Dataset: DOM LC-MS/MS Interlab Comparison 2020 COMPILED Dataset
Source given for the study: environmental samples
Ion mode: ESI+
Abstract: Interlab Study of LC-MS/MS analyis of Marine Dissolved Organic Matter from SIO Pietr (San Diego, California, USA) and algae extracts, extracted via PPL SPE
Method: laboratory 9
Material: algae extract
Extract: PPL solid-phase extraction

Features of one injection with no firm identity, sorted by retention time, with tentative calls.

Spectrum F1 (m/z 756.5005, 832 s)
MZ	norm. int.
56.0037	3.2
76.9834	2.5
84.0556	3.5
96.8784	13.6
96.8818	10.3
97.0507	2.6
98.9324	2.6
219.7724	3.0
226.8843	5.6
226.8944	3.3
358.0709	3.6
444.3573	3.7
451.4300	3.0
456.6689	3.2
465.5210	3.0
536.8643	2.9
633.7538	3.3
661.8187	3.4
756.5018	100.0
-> Ion formula C39H75KNO10+; adduct and structure open. This ion alone may not settle the call.

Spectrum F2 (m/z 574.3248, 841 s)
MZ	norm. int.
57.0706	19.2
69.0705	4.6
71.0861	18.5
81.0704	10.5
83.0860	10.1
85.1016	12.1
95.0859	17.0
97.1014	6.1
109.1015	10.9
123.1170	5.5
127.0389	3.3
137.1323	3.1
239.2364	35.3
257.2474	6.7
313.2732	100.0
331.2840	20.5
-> A weak lead: SQMG 16:0, C25H48O11S, [M+NH4]+.
Annotated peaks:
  331.2840: C19H39O4+
  313.2732: C19H37O3+
  257.2474: C16H33O2+
  239.2364: C16H31O+
  123.1170: C9H15+
  109.1015: C8H13+
  97.1014: C7H13+
  95.0859: C7H11+
  85.1016: C6H13+
  83.0860: C6H11+
  81.0704: C6H9+
  71.0861: C5H11+
  69.0705: C5H9+
  57.0706: C4H9+

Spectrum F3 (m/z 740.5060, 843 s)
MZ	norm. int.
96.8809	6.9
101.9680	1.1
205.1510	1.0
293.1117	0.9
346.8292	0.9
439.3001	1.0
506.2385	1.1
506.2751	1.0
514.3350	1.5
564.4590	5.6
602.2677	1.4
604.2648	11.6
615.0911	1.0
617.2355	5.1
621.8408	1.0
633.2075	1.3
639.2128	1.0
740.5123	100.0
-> Ion formula probably C39H75KNO9+. This ion alone may not settle the call.

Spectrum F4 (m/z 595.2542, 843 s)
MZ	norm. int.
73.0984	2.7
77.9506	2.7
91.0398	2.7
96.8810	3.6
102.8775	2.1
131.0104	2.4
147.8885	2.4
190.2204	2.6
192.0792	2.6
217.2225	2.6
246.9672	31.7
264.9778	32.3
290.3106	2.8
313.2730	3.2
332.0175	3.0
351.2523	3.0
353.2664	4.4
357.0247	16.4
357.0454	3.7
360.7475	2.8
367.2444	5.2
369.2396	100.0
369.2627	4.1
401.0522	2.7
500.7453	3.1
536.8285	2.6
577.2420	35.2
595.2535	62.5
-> A weak lead: SQMG 16:0, C25H48O11S, [M+K]+. This ion alone may not settle the call.
Annotated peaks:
  595.2535: precursor
  369.2396: C19H38KO4+
  367.2444: C20H40KOS+
  357.0247: C9H18KO10S+
  264.9778: C6H10KO7S+
  246.9672: C6H8KO6S+

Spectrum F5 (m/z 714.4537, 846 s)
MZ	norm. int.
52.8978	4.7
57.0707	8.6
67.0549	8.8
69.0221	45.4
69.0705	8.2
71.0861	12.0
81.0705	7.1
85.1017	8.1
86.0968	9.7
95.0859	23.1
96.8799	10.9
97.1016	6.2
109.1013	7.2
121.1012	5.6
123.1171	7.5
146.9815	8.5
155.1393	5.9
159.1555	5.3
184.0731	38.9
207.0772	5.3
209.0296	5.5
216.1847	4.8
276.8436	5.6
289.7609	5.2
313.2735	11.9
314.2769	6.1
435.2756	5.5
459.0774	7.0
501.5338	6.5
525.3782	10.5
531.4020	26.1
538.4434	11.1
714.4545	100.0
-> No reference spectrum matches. Formula: undetermined. Low-mass fragments fit 123.1171 C9H15+, 121.1012 C9H13+, 109.1013 C8H13+, 97.1016 C7H13+, 95.0859 C7H11+, 86.0968 C5H12N+, 85.1017 C6H13+, 81.0705 C6H9+, 71.0861 C5H11+.

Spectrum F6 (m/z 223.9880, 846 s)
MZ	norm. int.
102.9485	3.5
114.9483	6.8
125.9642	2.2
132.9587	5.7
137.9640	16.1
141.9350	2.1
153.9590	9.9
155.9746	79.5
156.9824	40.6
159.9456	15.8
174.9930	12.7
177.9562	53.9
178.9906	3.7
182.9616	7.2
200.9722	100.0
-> Reads as inorganic or metal-containing ion.

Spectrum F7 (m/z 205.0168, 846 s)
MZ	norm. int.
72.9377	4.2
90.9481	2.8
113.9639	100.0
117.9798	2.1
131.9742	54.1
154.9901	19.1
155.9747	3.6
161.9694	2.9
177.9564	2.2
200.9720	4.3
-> Reads as inorganic or metal-containing ion.

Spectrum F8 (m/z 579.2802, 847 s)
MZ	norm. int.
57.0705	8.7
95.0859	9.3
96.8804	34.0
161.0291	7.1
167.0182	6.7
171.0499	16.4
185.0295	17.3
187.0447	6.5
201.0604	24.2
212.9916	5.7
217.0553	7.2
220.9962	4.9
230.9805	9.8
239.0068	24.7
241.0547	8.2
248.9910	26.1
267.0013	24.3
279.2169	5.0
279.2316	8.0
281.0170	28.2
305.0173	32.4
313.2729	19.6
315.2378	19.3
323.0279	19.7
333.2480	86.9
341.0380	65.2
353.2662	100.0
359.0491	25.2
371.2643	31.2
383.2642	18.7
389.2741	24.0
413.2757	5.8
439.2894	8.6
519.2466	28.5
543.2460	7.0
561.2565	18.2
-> Ion formula C25H48NaO11S+; adduct and structure open. This scan alone may not settle the call.

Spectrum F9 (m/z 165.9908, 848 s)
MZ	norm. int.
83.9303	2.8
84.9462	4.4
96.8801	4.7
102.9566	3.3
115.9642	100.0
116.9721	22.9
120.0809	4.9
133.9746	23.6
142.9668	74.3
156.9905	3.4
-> Reads as inorganic or metal-containing ion.

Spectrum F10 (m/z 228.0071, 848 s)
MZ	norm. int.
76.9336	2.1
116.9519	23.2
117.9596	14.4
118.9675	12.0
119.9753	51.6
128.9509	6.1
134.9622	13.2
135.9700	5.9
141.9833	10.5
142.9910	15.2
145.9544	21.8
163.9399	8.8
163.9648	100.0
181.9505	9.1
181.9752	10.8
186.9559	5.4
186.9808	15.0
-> Reads as inorganic or metal-containing ion.

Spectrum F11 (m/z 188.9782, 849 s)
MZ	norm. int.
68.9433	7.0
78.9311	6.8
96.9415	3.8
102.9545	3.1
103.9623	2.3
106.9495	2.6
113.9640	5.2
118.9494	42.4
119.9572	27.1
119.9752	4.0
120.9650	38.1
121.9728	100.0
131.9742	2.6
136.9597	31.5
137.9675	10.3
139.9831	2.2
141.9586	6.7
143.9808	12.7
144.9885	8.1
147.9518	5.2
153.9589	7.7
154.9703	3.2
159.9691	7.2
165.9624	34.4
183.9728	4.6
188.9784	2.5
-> Reads as inorganic or metal-containing ion.

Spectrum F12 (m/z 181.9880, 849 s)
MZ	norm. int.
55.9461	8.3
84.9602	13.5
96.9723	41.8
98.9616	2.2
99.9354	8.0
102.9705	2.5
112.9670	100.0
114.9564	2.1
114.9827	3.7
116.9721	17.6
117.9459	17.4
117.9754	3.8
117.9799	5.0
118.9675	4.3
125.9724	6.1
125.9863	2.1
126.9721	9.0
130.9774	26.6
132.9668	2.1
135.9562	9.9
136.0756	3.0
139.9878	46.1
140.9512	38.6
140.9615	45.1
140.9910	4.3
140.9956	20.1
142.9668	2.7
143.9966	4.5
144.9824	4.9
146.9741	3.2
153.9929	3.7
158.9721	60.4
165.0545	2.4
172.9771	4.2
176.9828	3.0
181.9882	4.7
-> Reads as inorganic or metal-containing ion.

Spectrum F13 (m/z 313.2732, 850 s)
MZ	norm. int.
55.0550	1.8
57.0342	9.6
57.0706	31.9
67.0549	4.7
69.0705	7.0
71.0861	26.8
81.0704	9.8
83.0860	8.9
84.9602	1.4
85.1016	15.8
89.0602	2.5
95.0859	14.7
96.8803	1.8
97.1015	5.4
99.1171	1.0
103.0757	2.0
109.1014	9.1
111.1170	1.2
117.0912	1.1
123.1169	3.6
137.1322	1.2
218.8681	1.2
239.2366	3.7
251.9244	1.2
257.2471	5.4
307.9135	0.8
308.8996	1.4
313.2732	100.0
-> Likely the lipid MG 16:0 (C19H38O4, [M+H-H2O]+).
Annotated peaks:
  313.2732: precursor
  257.2471: C16H33O2+ (C3H4O lost)
  239.2366: C16H31O+ (C3H6O2 lost)
  123.1169: C9H15+
  109.1014: C8H13+
  103.0757: C5H11O2+
  97.1015: C7H13+
  95.0859: C7H11+
  85.1016: C6H13+
  83.0860: C6H11+
  81.0704: C6H9+
  71.0861: C5H11+
  69.0705: C5H9+
  67.0549: C5H7+
  57.0706: C4H9+
  57.0342: C3H5O+
  55.0550: C4H7+

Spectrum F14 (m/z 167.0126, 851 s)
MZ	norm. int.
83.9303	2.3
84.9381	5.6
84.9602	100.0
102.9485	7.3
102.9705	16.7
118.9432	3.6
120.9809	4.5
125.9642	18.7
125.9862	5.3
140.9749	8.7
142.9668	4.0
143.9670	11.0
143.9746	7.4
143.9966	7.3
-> Reads as inorganic or metal-containing ion.

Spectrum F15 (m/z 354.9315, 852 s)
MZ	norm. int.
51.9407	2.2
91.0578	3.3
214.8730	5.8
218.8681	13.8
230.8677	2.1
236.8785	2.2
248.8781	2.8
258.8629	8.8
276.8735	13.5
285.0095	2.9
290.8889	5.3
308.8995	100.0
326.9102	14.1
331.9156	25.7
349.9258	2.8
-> Reads as inorganic or metal-containing ion.

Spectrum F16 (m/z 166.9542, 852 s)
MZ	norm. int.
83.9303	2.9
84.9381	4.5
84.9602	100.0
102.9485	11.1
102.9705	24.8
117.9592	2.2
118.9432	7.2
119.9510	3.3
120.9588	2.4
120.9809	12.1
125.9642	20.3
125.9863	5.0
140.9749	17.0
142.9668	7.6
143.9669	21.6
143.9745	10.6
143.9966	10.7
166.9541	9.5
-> Reads as inorganic or metal-containing ion.
